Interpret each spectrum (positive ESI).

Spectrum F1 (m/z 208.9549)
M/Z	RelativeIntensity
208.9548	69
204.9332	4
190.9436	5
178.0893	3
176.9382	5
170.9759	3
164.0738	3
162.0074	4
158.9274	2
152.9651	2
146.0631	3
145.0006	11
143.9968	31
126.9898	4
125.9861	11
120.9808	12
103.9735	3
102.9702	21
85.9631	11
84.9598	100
Likely inorganic or metal-containing ion. Estimated probability 0.80. RT = 0.6 min

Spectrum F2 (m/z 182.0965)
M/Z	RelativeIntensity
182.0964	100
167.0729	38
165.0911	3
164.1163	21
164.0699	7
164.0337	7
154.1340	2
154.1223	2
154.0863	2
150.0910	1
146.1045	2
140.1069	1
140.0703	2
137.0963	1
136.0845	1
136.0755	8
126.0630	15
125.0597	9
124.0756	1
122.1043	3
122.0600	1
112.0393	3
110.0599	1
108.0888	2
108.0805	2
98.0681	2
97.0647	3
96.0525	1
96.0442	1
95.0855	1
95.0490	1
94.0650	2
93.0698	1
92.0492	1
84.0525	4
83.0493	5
Best ion formula, uncertain: C13H12N+. RT = 4.2 min

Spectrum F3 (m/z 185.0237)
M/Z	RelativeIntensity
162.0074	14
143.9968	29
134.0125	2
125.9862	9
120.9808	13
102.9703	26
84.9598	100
Reads as calcium adduct ion (CaC5H9N2O3+). Estimated probability 0.93. RT = 0.8 min

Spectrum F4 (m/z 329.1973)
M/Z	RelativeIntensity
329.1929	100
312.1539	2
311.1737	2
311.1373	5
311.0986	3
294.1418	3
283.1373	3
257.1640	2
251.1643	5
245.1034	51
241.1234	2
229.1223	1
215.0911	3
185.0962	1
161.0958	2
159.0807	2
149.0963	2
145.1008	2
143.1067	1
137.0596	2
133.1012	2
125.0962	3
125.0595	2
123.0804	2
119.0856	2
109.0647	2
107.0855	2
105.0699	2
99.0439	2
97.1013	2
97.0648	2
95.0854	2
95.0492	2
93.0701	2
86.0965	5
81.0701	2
Formula candidates: C18H25N4O2+ 0.21. Small ions: 125.0962 C8H13O+, 86.0965 C5H12N+. RT = 5.3 min

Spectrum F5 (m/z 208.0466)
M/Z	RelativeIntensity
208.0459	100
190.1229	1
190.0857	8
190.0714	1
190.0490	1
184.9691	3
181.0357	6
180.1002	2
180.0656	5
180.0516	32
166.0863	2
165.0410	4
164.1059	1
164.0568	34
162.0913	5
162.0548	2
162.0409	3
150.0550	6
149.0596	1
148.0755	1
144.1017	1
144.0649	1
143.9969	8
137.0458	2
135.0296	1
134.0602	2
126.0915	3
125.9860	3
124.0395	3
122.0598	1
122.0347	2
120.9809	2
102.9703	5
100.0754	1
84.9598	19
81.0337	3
Tentatively Pterin-6-carboxylic acid, N=c1nc(O)c2nc(C(=O)O)cnc2[nH]1 or a related isomer (C7H5N5O3, [M+H]+). Estimated probability 0.62. RT = 1.1 min.
Structure candidates for C7H5N5O3 [M+H]+, most likely first: Pterin-6-carboxylic acid, N=c1nc(O)c2nc(C(=O)O)cnc2[nH]1 0.24; 2-amino-4-hydroxypteridine-7-carboxylic acid, Nc1nc(O)c2ncc(C(=O)O)nc2n1 0.13; other 0.63
Peaks: m/z 122.0347 C5H4N3O+ (loss of C2H2N2O2); m/z 137.0458 C5H5N4O+ (loss of C2HNO2); m/z 162.0409 C6H4N5O+ (loss of CH2O2); m/z 164.0568 C6H6N5O+ (loss of CO2); m/z 165.0410 C6H5N4O2+ (loss of HNCO); m/z 180.0516 C6H6N5O2+ (loss of CO); m/z 181.0357 C6H5N4O3+ (loss of HCN); m/z 208.0459 C7H6N5O3+ (precursor)

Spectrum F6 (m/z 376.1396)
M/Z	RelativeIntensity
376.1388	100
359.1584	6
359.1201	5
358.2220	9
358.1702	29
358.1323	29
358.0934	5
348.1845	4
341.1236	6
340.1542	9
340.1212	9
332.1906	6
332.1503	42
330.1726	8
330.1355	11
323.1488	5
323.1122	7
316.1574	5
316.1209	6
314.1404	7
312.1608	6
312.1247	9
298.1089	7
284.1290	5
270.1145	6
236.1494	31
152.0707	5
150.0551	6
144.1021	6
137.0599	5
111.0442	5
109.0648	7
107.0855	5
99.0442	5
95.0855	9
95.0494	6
Mass differences fit CO2 to 332.1503. Small ions: 152.0707 C8H10NO2+, 144.1021 C7H14NO2+, 137.0599 C8H9O2+, 111.0442 C6H7O2+, 109.0648 C7H9O+, 107.0855 C8H11+, 99.0442 C5H7O2+, 95.0855 C7H11+, 95.0494 C6H7O+. RT = 4.0 min

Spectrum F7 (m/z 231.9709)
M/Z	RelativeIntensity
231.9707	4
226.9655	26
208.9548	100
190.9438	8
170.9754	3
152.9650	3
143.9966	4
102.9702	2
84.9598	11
Likely inorganic or metal-containing ion. Estimated probability 0.80. RT = 0.6 min

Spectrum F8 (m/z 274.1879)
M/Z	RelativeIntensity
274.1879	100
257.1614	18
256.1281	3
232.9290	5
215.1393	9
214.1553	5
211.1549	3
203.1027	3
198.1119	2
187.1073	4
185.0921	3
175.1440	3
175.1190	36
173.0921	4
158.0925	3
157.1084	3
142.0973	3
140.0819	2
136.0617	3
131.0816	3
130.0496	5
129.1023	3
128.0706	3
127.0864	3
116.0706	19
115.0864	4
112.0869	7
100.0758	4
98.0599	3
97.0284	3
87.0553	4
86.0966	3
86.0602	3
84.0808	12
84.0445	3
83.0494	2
Best ion formula, uncertain: C11H24N5O3+. Estimated probability 0.84. RT = 0.9 min.
Structure candidates for C11H23N5O3 [M+H]+, most likely first: NCCCCC(=O)NC(CCCN=C(N)N)C(=O)O 0.19; Arg-Val, CC(C)C(NC(=O)C(N)CCCNC(=N)N)C(=O)O 0.14; Valylarginine, CC(C)C(N)C(=O)NC(CCCNC(=N)N)C(=O)O 0.05; other 0.62
Peaks: m/z 83.0494 C5H7O+ (loss of C6H17N5O2); m/z 84.0445 C4H6NO+ (loss of C7H18N4O2); m/z 84.0808 C5H10N+ (loss of C6H14N4O3); m/z 86.0602 C4H8NO+ (loss of C7H16N4O2); m/z 86.0966 C5H12N+ (loss of C6H12N4O3); m/z 87.0553 C3H7N2O+ (loss of C8H17N3O2); m/z 97.0284 C5H5O2+ (loss of C6H19N5O); m/z 98.0599 C5H8NO+ (loss of C6H16N4O2); m/z 100.0758 C5H10NO+ (loss of C6H14N4O2); m/z 112.0869 C5H10N3+ (loss of C6H14N2O3); m/z 115.0864 C5H11N2O+ (loss of C6H13N3O2); m/z 116.0706 C5H10NO2+ (loss of C6H14N4O); m/z 127.0864 C6H11N2O+ (loss of C5H13N3O2); m/z 128.0706 C6H10NO2+ (loss of C5H14N4O); m/z 129.1023 C6H13N2O+ (loss of C5H11N3O2); m/z 130.0496 C5H8NO3+ (loss of C6H16N4); m/z 131.0816 C5H11N2O2+ (loss of C6H13N3O); m/z 136.0617 C5H6N5+ (loss of C6H18O3); m/z 140.0819 C6H10N3O+ (loss of C5H14N2O2); m/z 142.0973 C6H12N3O+ (loss of C5H12N2O2); m/z 157.1084 C6H13N4O+ (loss of C5H11NO2); m/z 158.0925 C6H12N3O2+ (loss of C5H12N2O); m/z 173.0921 C7H13N2O3+ (loss of C4H11N3); m/z 175.1190 C6H15N4O2+ (loss of C5H9NO); m/z 175.1440 C8H19N2O2+ (loss of C3H5N3O); m/z 185.0921 C8H13N2O3+ (loss of C3H11N3); m/z 187.1073 C8H15N2O3+ (loss of C3H9N3); m/z 211.1549 C10H19N4O+ (loss of CH5NO2); m/z 214.1553 C10H20N3O2+ (loss of CH4N2O); m/z 215.1393 C10H19N2O3+ (loss of CH5N3); m/z 257.1614 C11H21N4O3+ (loss of NH3); m/z 274.1879 C11H24N5O3+ (precursor)

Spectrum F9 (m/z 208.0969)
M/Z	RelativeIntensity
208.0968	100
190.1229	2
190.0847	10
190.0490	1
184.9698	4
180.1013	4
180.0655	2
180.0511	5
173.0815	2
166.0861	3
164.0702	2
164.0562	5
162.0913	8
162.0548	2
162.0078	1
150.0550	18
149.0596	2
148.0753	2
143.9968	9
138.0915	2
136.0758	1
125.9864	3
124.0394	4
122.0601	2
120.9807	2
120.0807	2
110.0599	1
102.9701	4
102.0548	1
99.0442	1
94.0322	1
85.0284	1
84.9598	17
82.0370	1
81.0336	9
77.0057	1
Composition C11H14NO3+; not identified further. RT = 1.2 min

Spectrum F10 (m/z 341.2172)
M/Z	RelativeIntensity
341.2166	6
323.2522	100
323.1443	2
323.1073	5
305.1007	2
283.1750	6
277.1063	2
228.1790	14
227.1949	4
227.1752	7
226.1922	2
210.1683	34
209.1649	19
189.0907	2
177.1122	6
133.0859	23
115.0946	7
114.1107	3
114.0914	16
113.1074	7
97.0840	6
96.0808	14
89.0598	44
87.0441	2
Composition C15H33O8+; not identified further. This ion alone may not settle the call. RT = 3.7 min

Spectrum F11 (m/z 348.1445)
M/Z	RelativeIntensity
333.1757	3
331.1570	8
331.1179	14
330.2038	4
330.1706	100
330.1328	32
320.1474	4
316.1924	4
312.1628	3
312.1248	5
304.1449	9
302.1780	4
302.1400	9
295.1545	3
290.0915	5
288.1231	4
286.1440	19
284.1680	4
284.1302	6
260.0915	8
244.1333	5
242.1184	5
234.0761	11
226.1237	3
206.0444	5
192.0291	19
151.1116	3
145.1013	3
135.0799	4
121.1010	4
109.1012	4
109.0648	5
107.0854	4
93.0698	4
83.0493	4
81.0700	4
Mass differences fit NH3 to 331.1179, H2O to 330.1328. RT = 5.0 min

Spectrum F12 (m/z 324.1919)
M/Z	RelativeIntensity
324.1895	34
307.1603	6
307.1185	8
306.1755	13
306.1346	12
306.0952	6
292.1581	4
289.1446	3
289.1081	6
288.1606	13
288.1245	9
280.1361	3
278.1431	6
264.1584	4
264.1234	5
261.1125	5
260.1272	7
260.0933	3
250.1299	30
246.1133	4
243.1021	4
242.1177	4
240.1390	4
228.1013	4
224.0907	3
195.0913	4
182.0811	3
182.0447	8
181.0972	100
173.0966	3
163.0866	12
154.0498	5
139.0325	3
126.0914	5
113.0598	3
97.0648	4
Best ion formula, uncertain: C16H26N3O4+. Estimated probability 0.58. RT = 4.2 min.
Peaks: m/z 126.0914 C7H12NO+ (loss of C9H14N2O3); m/z 154.0498 C7H8NO3+ (loss of C9H18N2O); m/z 163.0866 C9H11N2O+ (loss of C7H15NO3); m/z 181.0972 C9H13N2O2+ (loss of C7H13NO2); m/z 182.0447 C8H8NO4+ (loss of C8H18N2); m/z 242.1177 C15H16NO2+ (loss of CH10N2O2); m/z 260.1272 C15H18NO3+ (loss of CH8N2O); m/z 264.1234 C14H18NO4+ (loss of C2H8N2); m/z 324.1895 C16H26N3O4+ (precursor)

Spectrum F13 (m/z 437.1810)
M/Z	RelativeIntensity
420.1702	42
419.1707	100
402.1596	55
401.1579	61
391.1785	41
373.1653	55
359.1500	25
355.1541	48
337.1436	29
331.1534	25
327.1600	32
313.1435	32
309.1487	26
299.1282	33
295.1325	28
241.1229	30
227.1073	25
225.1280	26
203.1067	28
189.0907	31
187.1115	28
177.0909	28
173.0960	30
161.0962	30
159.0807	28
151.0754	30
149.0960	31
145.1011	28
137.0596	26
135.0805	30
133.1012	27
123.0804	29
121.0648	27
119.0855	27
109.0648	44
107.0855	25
Mass differences fit H2O to 419.1707, CH2O2 + H2O to 373.1653. Small ions: 151.0754 C9H11O2+, 149.0960 C10H13O+, 145.1011 C11H13+, 137.0596 C8H9O2+, 135.0805 C9H11O+, 133.1012 C10H13+, 123.0804 C8H11O+, 121.0648 C8H9O+, 119.0855 C9H11+, 109.0648 C7H9O+, 107.0855 C8H11+. RT = 5.4 min

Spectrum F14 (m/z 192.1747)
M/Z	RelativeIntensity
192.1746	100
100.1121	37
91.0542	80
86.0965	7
[M]+ of C13H22N, probably Benzyl-triethylammonium, CC[N+](CC)(CC)Cc1ccccc1. Estimated probability 0.74. RT = 3.4 min.
Structure candidates for C13H22N [M]+, most likely first: Benzyl-triethylammonium, CC[N+](CC)(CC)Cc1ccccc1 0.74; other 0.26
Peaks: m/z 86.0965 C5H12N+ (loss of C8H10); m/z 91.0542 C7H7+ benzyl/tropylium; m/z 100.1121 C6H14N+ (loss of C7H8); m/z 192.1746 C13H22N+ (precursor)

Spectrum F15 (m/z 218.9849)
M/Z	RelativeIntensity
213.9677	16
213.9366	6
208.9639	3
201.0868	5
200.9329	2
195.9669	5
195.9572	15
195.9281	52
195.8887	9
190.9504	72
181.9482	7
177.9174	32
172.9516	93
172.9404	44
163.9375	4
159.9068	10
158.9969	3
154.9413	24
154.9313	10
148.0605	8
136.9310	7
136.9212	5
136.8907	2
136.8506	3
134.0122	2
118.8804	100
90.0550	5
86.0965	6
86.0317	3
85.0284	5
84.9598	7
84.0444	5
Likely inorganic or metal-containing ion. Estimated probability 0.80. RT = 0.8 min

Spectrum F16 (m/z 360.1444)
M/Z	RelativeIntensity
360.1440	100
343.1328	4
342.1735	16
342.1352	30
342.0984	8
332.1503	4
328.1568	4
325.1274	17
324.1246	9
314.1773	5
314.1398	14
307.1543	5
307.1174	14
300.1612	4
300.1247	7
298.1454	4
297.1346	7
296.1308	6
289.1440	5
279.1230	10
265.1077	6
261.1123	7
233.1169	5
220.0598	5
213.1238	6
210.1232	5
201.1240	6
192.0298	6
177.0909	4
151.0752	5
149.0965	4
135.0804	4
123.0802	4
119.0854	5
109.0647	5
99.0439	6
Composition C19H22NO6+; not identified further. RT = 4.5 min

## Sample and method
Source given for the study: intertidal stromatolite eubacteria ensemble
Instrument: Q Exactive
This injection: material: pool water (dissolved organic matter); setting: stromatolite barrage pool; site: S2; method: C18 reverse phase, positive ESI, Q Exactive
Project: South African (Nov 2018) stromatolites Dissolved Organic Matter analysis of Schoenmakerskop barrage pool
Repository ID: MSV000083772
